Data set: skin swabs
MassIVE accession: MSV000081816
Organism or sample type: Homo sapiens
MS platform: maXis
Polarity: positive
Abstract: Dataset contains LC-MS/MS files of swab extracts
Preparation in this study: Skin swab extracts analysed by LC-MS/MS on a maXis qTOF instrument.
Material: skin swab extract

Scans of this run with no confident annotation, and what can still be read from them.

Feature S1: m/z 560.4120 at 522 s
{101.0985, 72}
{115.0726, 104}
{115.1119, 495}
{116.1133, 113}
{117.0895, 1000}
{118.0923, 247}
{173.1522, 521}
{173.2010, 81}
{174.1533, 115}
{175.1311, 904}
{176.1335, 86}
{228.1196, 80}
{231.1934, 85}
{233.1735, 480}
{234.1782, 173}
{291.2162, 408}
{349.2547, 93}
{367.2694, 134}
By mass alone: 173.2010 C10H25N2+.

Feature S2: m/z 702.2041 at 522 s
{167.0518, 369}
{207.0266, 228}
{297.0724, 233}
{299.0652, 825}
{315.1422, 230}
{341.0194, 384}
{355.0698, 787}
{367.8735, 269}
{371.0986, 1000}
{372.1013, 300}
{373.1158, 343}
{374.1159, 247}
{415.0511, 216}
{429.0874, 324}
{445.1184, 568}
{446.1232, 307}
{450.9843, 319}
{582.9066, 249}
Likely siloxane background ion. This scan alone may not settle the call. (p = 0.93)

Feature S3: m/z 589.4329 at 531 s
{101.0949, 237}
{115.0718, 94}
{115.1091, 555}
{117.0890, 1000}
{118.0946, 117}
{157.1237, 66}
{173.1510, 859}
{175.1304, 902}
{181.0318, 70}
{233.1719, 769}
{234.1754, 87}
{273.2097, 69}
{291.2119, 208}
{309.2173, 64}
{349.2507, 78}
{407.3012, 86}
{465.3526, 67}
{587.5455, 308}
By mass alone: 157.1237 C9H17O2+.
